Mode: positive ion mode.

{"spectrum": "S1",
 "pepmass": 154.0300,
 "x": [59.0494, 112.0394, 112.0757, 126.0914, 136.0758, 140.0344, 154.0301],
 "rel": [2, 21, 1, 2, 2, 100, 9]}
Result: Composition C5H9NNaOS+; not identified further. This ion alone may not settle the call. Much of the strong signal is not assigned to this ion. Elutes at 75 s. Energy setting: 30.

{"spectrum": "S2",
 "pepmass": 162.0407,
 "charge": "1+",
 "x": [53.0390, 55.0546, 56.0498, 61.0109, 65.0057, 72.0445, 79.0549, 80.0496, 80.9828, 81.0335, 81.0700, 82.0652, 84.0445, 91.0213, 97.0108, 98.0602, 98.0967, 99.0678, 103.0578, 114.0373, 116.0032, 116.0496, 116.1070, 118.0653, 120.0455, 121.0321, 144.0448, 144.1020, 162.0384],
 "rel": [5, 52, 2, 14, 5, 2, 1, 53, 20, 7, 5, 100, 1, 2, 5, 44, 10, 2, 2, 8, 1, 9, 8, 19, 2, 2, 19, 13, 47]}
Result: By mass alone: 116.0496 C8H6N+. Formula: undetermined. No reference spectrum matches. Elutes at 83 s. Energy setting: 30.

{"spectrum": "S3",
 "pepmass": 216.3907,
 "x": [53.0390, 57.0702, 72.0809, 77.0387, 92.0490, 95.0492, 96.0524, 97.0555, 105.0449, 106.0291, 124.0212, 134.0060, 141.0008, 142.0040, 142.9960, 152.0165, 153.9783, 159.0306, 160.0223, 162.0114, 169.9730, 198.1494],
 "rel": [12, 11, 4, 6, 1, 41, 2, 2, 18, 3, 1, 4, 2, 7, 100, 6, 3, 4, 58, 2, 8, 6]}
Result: Formula: undetermined. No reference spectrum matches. Elutes at 75 s. Energy setting: 30.

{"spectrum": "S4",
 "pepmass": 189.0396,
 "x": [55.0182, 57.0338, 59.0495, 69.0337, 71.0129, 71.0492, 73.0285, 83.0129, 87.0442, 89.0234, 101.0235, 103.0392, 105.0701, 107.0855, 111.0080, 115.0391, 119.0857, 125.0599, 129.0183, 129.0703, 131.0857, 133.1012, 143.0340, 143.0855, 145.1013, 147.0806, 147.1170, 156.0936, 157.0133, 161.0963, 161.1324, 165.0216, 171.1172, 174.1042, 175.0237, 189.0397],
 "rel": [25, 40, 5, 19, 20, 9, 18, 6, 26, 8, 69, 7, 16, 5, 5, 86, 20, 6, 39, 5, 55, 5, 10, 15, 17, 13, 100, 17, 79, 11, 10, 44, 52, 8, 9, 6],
 "assignment": ["C3H3O+", "C3H5O+", "C3H7O+", "C4H5O+", "C3H3O2+", "C4H7O+", "C3H5O2+", "C4H3O2+", "C4H7O2+", "C3H5O3+", "C4H5O3+", "C4H7O3+", "", "", "C5H3O3+", "C5H7O3+", "", "", "C5H5O4+", "", "", "", "C6H7O4+", "", "", "", "", "", "C6H5O5+", "", "", "", "", "", "C6H7O6+", "precursor"]}
Result: Composition C7H9O6+; not identified further. The spectrum may be mixed. Elutes at 153 s. Energy setting: 30.

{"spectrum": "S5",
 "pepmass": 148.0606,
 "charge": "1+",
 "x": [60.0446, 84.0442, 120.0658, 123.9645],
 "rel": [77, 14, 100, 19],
 "assignment": ["C2H6NO+", "C4H6NO+", "C4H10NO3+", ""]}
Result: Ion C5H10NO4+, likely [M+H]+ of C5H9NO4; structure open. Elutes at 243 s. Energy setting: 30.

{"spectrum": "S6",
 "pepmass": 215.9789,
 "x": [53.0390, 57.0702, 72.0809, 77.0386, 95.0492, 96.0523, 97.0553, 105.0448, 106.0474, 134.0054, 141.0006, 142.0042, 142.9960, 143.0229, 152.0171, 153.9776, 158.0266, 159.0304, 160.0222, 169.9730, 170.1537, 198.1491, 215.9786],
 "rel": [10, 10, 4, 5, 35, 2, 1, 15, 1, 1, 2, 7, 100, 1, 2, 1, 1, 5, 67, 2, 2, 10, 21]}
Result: Tentative composition C7H6NO3S2+. This spectrum alone may not be enough to confirm it. Much of the strong signal is not assigned to this ion. The spectrum may be mixed. Elutes at 75 s. Energy setting: 30.

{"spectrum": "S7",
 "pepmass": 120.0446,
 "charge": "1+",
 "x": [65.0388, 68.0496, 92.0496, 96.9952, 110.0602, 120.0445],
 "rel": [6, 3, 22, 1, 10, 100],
 "assignment": ["C5H5+", "", "C6H6N+", "", "", "precursor"]}
Result: Ion C7H6NO+, likely [M+H]+ of C7H5NO; structure open. Elutes at 210 s. Energy setting: 30.
Candidates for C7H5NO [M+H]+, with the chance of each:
Anthranil, c1ccc2nocc2c1, p=0.14
2-Hydroxybenzonitrile, N#Cc1ccccc1O, p=0.05
4-Hydroxybenzonitrile, N#Cc1ccc(O)cc1, p=0.04
1H-cyclopenta[c]pyrrol-4-one, O=C1C=CC2=C1C=NC2, p=0.04
Benzisoxazole, c1ccc2oncc2c1, p=0.03
not listed, p=0.70

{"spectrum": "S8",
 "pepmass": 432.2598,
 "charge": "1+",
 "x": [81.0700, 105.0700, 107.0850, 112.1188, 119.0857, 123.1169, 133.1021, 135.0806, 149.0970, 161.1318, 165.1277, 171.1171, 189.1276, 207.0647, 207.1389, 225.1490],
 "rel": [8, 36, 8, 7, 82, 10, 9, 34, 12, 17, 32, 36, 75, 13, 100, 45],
 "assignment": ["C6H9+", "C8H9+", "C8H11+", "", "C9H11+", "C9H15+", "C10H13+", "C9H11O+", "C10H13O+", "C12H17+", "C11H17O+", "C13H15+", "C13H17O+", "C11H11O4+", "C13H19O2+", "C13H21O3+"]}
Result: Tentative composition C21H38NO8+. This spectrum alone may not be enough to confirm it. Elutes at 223 s. Energy setting: 30.

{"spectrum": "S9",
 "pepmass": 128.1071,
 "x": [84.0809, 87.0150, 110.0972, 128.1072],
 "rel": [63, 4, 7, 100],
 "assignment": ["C5H10N+", "", "C7H12N+", "precursor"]}
Result: Ion C7H14NO+, likely [M+H]+ of C7H13NO; structure open. Elutes at 70 s. Energy setting: 30.
Candidates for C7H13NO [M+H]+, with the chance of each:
Nortropine, OC1CC2CCC(C1)N2, p=0.14
not listed, p=0.86

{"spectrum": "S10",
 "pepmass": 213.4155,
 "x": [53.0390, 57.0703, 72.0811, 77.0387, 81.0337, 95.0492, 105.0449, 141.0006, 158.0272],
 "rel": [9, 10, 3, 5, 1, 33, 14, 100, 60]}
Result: Formula: undetermined. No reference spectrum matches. Elutes at 120 s. Energy setting: 30.

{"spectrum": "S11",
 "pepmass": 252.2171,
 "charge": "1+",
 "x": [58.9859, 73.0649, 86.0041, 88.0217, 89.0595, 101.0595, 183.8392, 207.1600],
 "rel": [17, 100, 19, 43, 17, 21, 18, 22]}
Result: Losses from the precursor: C2H7N to 207.1600. Formula: undetermined. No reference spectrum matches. Elutes at 61 s. Energy setting: 30.

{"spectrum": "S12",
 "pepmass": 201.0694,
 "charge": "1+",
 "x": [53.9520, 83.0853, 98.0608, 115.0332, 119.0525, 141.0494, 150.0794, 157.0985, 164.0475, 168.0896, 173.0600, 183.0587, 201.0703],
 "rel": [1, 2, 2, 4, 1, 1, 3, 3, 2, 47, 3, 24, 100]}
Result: Losses from the precursor: H2O to 183.0587. Ranked ion formulas (unconfirmed): C8H13N2O2S+ (score 0.88, explains 61%). Top candidate: [M+H]+ of C8H12N2O2S. Under C8H13N2O2S+: assigned ions: 183.0587 C8H11N2OS+, 115.0332 C4H7N2S+. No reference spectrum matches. Elutes at 102 s. Energy setting: 30.

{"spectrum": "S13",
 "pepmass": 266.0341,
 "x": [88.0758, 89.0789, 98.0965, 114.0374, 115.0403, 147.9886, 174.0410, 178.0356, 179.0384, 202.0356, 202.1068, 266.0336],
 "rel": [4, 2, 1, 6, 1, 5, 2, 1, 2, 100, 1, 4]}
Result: Formula: undetermined. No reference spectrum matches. Elutes at 83 s. Energy setting: 30.

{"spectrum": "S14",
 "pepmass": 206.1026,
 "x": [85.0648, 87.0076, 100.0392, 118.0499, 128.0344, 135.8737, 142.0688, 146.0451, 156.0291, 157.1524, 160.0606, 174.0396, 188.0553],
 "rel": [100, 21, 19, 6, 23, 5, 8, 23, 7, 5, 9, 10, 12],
 "assignment": ["C5H9O+", "C3H3O3+", "C4H6NO2+", "C4H8NO3+", "C5H6NO3+", "", "", "C5H8NO4+", "", "", "C6H10NO4+", "", ""]}
Result: Tentative composition C8H16NO5+. Elutes at 95 s. Energy setting: 30.

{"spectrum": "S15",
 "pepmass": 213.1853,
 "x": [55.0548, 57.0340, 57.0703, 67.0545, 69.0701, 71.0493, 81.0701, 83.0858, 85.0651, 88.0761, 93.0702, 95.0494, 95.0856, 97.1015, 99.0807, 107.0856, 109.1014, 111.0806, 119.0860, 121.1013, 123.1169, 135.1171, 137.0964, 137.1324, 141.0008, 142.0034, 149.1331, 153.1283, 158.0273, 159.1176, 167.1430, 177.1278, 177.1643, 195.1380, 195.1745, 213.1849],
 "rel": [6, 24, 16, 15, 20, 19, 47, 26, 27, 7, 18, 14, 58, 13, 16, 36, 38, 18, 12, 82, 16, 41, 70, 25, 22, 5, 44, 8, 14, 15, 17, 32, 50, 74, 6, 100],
 "assignment": ["C4H7+", "C3H5O+", "C4H9+", "C5H7+", "C5H9+", "C4H7O+", "C6H9+", "C6H11+", "C5H9O+", "", "C7H9+", "C6H7O+", "C7H11+", "C7H13+", "C6H11O+", "C8H11+", "C8H13+", "C7H11O+", "", "", "C9H15+", "C10H15+", "", "C10H17+", "", "", "C11H17+", "C10H17O+", "", "", "C11H19O+", "", "C13H21+", "", "C13H23O+", "precursor"]}
Result: Ion C13H25O2+, likely [M+H]+ of C13H24O2; structure open. Elutes at 56 s. Energy setting: 30.

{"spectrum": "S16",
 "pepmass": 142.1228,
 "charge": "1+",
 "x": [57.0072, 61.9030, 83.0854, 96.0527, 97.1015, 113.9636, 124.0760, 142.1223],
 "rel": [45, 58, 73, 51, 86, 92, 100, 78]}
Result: Composition C8H16NO+; not identified further. Elutes at 103 s. Energy setting: 30.

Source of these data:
Organism: Arabidopsis thaliana
Instrument: Thermo Q Exactive HF hybrid Orbitrap
Sample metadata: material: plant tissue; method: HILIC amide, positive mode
Study: Arabidopsis Nit1 knockout metabolomics
